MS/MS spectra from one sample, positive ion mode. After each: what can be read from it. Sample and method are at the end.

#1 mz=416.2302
> [70.0679 53]
> [86.0978 197]
> [95.0526 47]
> [110.0712 1000] <C5H8N3+>
> [111.0742 64]
> [112.0878 51] <C5H10N3+>
> [120.0814 94] <C8H10N+>
> [127.0845 49]
> [136.0741 90]
> [138.0678 94]
> [143.1179 83] <C7H15N2O+>
> [151.0399 94] <C8H7O3+>
> [155.0803 52]
> [156.0801 103]
> [157.0973 53] <C7H13N2O2+>
> [159.0916 50] <C10H11N2+>
> [159.1187 56]
> [162.0912 89] <C10H12NO+>
> [165.0660 77] <C8H9N2O2+>
> [170.0622 46]
> [170.0774 46]
> [178.1355 249] <C10H16N3+>
> [185.0998 49]
> [187.1083 196] <C8H15N2O3+>
> [206.1316 60]
> [207.1147 112] <C11H15N2O2+>
> [223.1545 393]
> [235.1148 56]
> [251.1489 196]
> [257.1410 51] <C14H17N4O+>
> [258.1373 47]
> [271.0637 69]
> [285.1339 69]
> [368.2162 113]
> [414.1690 54]
> [414.2221 95]
ID: C21H30N5O4+; most likely C21H29N5O4 as [M+H]+. No structure assigned. Estimated probability 0.80. Observed at 2.8 min.
Candidates for C21H29N5O4 [M+H]+, with the chance of each: CC(C)CC(NC(=O)C(N)Cc1cnc[nH]1)C(=O)NC(Cc1ccccc1)C(=O)O 14%; CCC(C)C(NC(=O)C(N)Cc1cnc[nH]1)C(=O)NC(Cc1ccccc1)C(=O)O 13%; CC(C)CC(N)C(=O)NC(Cc1cnc[nH]1)C(=O)NC(Cc1ccccc1)C(=O)O 12%; CC(C)CC(NC(=O)C(Cc1cnc[nH]1)NC(=O)C(N)Cc1ccccc1)C(=O)O 9%; CCC(C)C(NC(=O)C(Cc1cnc[nH]1)NC(=O)C(N)Cc1ccccc1)C(=O)O 5%; none of these 47%

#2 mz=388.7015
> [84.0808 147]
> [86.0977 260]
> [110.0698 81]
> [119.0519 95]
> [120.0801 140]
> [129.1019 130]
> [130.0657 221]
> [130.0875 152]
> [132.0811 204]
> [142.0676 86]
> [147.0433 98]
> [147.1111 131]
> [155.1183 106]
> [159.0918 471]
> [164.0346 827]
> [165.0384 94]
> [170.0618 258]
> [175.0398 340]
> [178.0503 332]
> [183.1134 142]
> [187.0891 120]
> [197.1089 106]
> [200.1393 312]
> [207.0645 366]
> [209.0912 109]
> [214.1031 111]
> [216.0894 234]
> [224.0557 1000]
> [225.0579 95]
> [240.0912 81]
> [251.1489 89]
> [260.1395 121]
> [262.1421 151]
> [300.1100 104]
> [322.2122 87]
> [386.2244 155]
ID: By mass alone: 159.0918 C10H11N2+, 132.0811 C9H10N+, 130.0875 C6H12NO2+, 130.0657 C9H8N+, 84.0808 C5H10N+. Commonly read as 159.0918 (tryptophan immonium), 130.0657 (indole methylene), though other structures fit. No confident formula. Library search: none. Observed at 2.8 min.

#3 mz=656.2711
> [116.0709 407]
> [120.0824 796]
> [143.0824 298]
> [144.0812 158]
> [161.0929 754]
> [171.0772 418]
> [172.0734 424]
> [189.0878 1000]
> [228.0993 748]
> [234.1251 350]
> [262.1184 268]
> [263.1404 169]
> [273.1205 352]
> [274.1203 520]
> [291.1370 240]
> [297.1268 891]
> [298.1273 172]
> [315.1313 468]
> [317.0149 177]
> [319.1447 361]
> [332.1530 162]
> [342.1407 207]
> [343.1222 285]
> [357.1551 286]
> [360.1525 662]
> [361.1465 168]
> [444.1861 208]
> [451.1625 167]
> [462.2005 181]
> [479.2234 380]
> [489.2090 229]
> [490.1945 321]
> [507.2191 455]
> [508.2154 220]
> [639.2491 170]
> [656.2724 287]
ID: By mass alone: 171.0772 C7H11N2O3+, 161.0929 C6H13N2O3+, 144.0812 C10H10N+, 143.0824 C6H11N2O2+, 116.0709 C5H10NO2+. No confident formula. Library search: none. Observed at 2.9 min.

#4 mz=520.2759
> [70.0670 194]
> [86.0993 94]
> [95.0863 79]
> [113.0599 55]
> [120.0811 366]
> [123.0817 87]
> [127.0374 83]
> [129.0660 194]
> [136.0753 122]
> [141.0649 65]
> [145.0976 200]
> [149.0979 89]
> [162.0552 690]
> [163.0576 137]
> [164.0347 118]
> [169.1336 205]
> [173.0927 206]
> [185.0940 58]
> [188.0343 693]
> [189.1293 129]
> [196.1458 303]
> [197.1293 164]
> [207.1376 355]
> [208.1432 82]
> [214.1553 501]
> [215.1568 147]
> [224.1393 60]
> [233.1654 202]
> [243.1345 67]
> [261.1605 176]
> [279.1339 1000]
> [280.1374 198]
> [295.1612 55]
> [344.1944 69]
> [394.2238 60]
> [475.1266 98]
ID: By mass alone: 173.0927 C7H13N2O3+, 145.0976 C6H13N2O2+, 129.0660 C5H9N2O2+, 123.0817 C8H11O+, 120.0811 C8H10N+, 95.0863 C7H11+. Commonly read as 120.0811 (phenylalanine immonium), though other structures fit. No confident formula. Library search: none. Observed at 2.9 min.

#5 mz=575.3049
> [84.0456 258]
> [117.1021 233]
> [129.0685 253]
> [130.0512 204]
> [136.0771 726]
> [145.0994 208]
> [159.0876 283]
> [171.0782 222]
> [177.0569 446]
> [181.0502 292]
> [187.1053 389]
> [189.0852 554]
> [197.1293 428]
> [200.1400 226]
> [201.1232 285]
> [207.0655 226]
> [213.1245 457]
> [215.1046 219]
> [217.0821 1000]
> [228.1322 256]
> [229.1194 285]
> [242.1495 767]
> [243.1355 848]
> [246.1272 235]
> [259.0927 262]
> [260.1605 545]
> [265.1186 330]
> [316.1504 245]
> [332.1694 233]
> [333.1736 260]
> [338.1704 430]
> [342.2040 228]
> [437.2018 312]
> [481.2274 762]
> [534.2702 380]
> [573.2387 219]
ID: By mass alone: 136.0771 C8H10NO+, 130.0512 C5H8NO3+, 117.1021 C5H13N2O+, 84.0456 C4H6NO+. Commonly read as 136.0771 (tyrosine immonium), 84.0456 (glutamate or glutamine fragment), though other structures fit. No confident formula. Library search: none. Observed at 2.9 min.

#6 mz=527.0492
> [102.0554 35]
> [116.0705 22]
> [120.0830 31]
> [136.0768 37]
> [156.0760 36]
> [162.0522 20]
> [172.0742 29]
> [173.0907 27]
> [175.0360 22]
> [177.0563 29]
> [185.0927 21]
> [187.1055 38]
> [195.0758 27]
> [215.1396 28]
> [217.1243 21]
> [231.0956 26]
> [259.0920 24]
> [260.0969 23]
> [271.0173 23]
> [271.0610 1000] <C15H11O5+>
> [272.0636 184]
> [273.0659 34]
> [286.1137 30]
> [314.1682 35]
> [351.0172 438] <C15H11O8S+>
> [352.0220 76]
> [465.1373 25]
> [525.2775 21]
ID: [M+H]+ of C21H18O14S; a weak lead is O=C(O)C1OC(Oc2cc(O)c3c(=O)cc(-c4ccc(OS(=O)(=O)O)cc4)oc3c2)C(O)C(O)C1O or something close to it. Estimated probability 0.51. Observed at 2.9 min.
Candidates for C21H18O14S [M+H]+, with the chance of each: O=C(O)C1OC(Oc2cc(O)c3c(=O)cc(-c4ccc(OS(=O)(=O)O)cc4)oc3c2)C(O)C(O)C1O 35%; O=C(O)C1OC(Oc2cc(O)c3c(=O)c(-c4ccc(OS(=O)(=O)O)cc4)coc3c2)C(O)C(O)C1O 9%; O=C(O)C1OC(Oc2ccc(-c3coc4cc(OS(=O)(=O)O)cc(O)c4c3=O)cc2)C(O)C(O)C1O 5%; none of these 51%

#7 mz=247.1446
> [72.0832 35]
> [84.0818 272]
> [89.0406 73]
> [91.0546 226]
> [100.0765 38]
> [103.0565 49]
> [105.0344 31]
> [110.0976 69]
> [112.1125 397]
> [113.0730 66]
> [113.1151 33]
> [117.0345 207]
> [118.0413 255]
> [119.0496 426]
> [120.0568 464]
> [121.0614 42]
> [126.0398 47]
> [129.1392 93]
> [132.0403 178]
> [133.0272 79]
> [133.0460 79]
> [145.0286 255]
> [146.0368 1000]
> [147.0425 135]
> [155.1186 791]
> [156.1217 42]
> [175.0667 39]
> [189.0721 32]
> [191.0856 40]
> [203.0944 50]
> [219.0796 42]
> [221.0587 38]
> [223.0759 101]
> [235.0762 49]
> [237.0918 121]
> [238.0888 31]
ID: Tentative formulas, best first: C14H19N2O2+ 0.74. If C14H19N2O2+: fragment formulas: 155.1186 C8H15N2O+, 145.0286 C9H5O2+, 119.0496 C8H7O+, 117.0345 C8H5O+, 112.1125 C7H14N+, 110.0976 C7H12N+, 91.0546 C7H7+, 84.0818 C5H10N+. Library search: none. Observed at 2.9 min.

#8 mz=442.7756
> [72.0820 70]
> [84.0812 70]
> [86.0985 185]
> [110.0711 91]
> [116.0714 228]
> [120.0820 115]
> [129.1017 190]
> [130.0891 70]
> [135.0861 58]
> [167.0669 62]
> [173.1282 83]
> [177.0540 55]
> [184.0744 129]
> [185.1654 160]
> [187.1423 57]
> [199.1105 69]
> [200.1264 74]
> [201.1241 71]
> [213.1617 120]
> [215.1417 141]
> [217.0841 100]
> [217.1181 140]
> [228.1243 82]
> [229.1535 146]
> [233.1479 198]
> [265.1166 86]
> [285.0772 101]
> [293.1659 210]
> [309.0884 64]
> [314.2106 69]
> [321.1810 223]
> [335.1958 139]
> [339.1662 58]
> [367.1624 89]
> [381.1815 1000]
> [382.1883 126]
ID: By mass alone: 120.0820 C8H10N+, 116.0714 C5H10NO2+, 110.0711 C5H8N3+, 84.0812 C5H10N+. No confident formula. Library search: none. Observed at 3.1 min.

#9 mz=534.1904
> [72.0817 74] <C4H10N+>
> [86.0979 100]
> [110.0704 69]
> [129.0668 68] <C5H9N2O2+>
> [129.1396 67] <C7H17N2+>
> [136.0803 57] <C5H14NOS+>
> [137.0601 105] <C8H9O2+>
> [146.1655 335] <C7H20N3+>
> [147.0449 437] <C9H7O2+>
> [147.1681 76]
> [148.0493 96]
> [151.0400 73] <C8H7O3+>
> [157.0629 70]
> [167.0632 57]
> [177.0558 91] <C10H9O3+>
> [182.0823 61] <C9H12NO3+>
> [189.0882 77] <C7H13N2O4+>
> [201.0128 59]
> [204.1038 618] <C12H14NO2+>
> [205.1044 88]
> [213.1227 64]
> [215.1403 257] <C10H19N2O3+>
> [216.1468 64]
> [219.1015 652]
> [220.1030 96]
> [221.1292 115] <C12H17N2O2+>
> [243.1355 83] <C11H19N2O4+>
> [268.1389 61] <C14H22NO2S+>
> [275.1774 693] <C16H23N2O2+>
> [276.1812 124]
> [285.0467 100]
> [292.2026 1000] <C16H26N3O2+>
> [293.2100 120] <C16H27N3O2+•>
> [295.1654 63] <C15H23N2O4+>
> [388.1565 135]
> [454.2354 72] <C25H32N3O5+ (SO3 lost)>
ID: C25H32N3O8S+; most likely C25H31N3O8S as [M+H]+. No structure assigned. Estimated probability 0.85. Observed at 3.1 min.
Candidates for C25H31N3O8S [M+H]+, with the chance of each: O=C(C=Cc1ccc(O)cc1)NCCCCNCCCNC(=O)C=Cc1ccc(O)c(OS(=O)(=O)O)c1 (in silico) 12%; O=C(C=Cc1ccc(O)cc1)NCCCCNCCCNC(=O)C=Cc1ccc(OS(=O)(=O)O)c(O)c1 (in silico) 5%; none of these 83%

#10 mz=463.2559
> [70.0667 131]
> [86.0967 110] <C5H12N+>
> [102.0555 75] <C4H8NO2+>
> [110.0714 204] <C5H8N3+>
> [120.0812 351] <C8H10N+>
> [130.0660 64] <C9H8N+>
> [136.0745 124]
> [137.0975 66] <C9H13O+>
> [157.1004 92]
> [159.0901 265]
> [162.0918 105] <C10H12NO+>
> [170.0601 81] <C11H8NO+>
> [173.1288 75] <C8H17N2O2+>
> [184.0747 75]
> [188.0750 129]
> [195.0828 65]
> [201.1243 70] <C9H17N2O3+>
> [207.1162 171]
> [217.1012 66] <C17H13+>
> [229.1551 1000] <C11H21N2O3+>
> [230.1569 163]
> [233.0887 73] <C7H13N4O5+>
> [235.1163 104]
> [263.1390 108] <C14H19N2O3+>
> [267.1357 85] <C13H19N2O4+>
> [285.0761 205]
> [316.1805 80]
> [332.1751 135] <C18H24N2O4+•>
> [362.1725 69] <C18H24N3O5+>
> [372.2888 80]
> [401.2596 70]
> [416.2687 351]
> [417.2673 150]
> [418.2710 120]
> [461.1637 99]
> [461.2490 102]
ID: Ion formula probably C23H35N4O6+. Estimated probability 0.75. Observed at 3.2 min.

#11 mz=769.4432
> [159.1121 22]
> [169.1348 31]
> [171.1133 110] <C8H15N2O2+>
> [183.1494 105] <C10H19N2O+>
> [197.1284 25]
> [203.1029 1000] <C8H15N2O4+>
> [204.1062 106]
> [211.1460 118] <C11H19N2O2+>
> [240.1357 235] <C11H18N3O3+>
> [241.1366 33]
> [258.1455 160] <C11H20N3O4+>
> [268.1653 29]
> [310.2133 34]
> [311.2102 77] <C15H27N4O3+>
> [316.1878 38]
> [329.2192 72] <C15H29N4O4+>
> [337.1864 37]
> [339.2033 141]
> [340.2049 34]
> [342.2044 72]
> [355.1982 35]
> [357.2135 83]
> [381.2480 30]
> [413.2393 495]
> [414.2418 126]
> [436.2543 57]
> [450.2725 34]
> [454.2668 43]
> [468.2828 39]
> [512.3061 24]
> [539.3575 21]
> [549.3378 66]
> [550.3430 25]
> [567.3488 68]
> [568.3529 29]
> [769.4458 181] <C35H61N8O11+ precursor>
ID: Ion formula probably C35H61N8O11+. Estimated probability 0.69. Observed at 3.2 min.

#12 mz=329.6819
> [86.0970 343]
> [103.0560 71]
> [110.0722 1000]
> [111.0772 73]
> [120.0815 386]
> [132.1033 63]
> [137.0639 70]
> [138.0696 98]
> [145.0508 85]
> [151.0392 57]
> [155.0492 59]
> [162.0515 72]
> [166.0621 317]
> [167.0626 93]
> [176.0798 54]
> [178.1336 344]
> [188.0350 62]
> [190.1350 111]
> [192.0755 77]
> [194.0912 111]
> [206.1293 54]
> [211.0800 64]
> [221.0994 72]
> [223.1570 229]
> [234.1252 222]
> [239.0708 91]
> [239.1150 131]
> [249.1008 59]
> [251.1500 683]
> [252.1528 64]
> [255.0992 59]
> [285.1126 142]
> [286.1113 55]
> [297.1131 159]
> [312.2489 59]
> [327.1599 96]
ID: By mass alone: 120.0815 C8H10N+, 86.0970 C5H12N+. Commonly read as 120.0815 (phenylalanine immonium), 86.0970 (leucine or isoleucine immonium), though other structures fit. No confident formula. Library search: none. Observed at 3.3 min.

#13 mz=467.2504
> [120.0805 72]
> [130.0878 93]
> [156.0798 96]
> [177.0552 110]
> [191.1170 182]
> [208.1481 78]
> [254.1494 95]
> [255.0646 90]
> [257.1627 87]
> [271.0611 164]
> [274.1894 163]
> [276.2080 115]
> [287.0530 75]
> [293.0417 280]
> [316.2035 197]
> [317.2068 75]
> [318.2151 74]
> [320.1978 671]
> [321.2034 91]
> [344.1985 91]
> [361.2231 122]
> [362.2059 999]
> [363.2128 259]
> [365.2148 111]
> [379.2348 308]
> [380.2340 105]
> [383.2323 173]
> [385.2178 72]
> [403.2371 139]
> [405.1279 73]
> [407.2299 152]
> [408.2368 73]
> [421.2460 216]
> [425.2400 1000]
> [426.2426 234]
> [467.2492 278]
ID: Neutral losses: C2H2O to 425.2400, CH2O2 to 421.2460, C2H4O2 to 407.2299. Tentative formulas, best first: C22H35N4O7+ 0.34. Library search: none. Observed at 3.3 min.

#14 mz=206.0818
> [91.0551 28]
> [118.0662 52] <C8H8N+ (C3H4O3 lost)>
> [128.0501 660] <C9H6N+ (C2H6O3 lost)>
> [129.0527 29]
> [132.0456 131] <C8H6NO+ (C3H6O2 lost)>
> [133.0482 20]
> [146.0609 1000] <C9H8NO+ (C2H4O2 lost)>
> [147.0647 83]
ID: [M+H]+ of C11H11NO3; best candidate, uncertain: Methyl oxindole-3-acetate, COC(=O)CC1C(=O)Nc2ccccc21. Estimated probability 0.70. Observed at 3.4 min.
Candidates for C11H11NO3 [M+H]+, with the chance of each: Methyl oxindole-3-acetate, COC(=O)CC1C(=O)Nc2ccccc21 70%; 2-(4-oxo-2,3-dihydro-1H-quinolin-2-yl)acetic acid, O=C(O)CC1CC(=O)c2ccccc2N1 4%; none of these 26%

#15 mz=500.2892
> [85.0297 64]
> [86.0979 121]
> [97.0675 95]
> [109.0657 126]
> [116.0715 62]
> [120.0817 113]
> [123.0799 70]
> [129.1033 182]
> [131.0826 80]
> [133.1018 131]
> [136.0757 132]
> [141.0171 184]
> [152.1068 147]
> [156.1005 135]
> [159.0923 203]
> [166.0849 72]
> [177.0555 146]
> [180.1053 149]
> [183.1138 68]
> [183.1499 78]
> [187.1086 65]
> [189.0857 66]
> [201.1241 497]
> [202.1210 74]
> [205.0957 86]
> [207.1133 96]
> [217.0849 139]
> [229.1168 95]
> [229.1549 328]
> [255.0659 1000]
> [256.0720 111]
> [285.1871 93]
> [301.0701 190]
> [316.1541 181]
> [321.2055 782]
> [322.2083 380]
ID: By mass alone: 159.0923 C10H11N2+, 133.1018 C10H13+, 129.1033 C6H13N2O+, 120.0817 C8H10N+, 116.0715 C5H10NO2+, 109.0657 C7H9O+. Commonly read as 159.0923 (tryptophan immonium), though other structures fit. No confident formula. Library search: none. Observed at 3.5 min.

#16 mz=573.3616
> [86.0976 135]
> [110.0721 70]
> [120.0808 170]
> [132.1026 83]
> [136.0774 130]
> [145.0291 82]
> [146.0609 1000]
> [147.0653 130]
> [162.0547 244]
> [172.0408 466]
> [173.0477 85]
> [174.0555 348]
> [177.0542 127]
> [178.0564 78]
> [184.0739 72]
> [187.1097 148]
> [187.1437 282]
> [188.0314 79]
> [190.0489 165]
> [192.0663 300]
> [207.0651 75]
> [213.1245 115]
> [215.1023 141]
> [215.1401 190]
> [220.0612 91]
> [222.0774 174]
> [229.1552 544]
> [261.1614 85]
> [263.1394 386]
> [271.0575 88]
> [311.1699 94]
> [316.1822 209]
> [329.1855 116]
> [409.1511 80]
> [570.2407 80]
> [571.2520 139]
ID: By mass alone: 132.1026 C6H14NO2+, 120.0808 C8H10N+. Commonly read as 120.0808 (phenylalanine immonium), though other structures fit. No confident formula. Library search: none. Observed at 3.5 min.

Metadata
Sample origin: Mus musculus
MS platform: maXis
Study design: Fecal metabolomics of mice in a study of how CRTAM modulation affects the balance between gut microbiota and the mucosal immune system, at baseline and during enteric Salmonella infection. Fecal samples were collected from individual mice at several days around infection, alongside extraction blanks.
Sample: health: healthy; treatment: Salmonella infection; material: feces; sex: female; time: day 0; method: C18 reverse phase, positive ESI, Bruker maXis Impact; extract: 50% methanol
Title: SEED - Mouse Fecal Samples
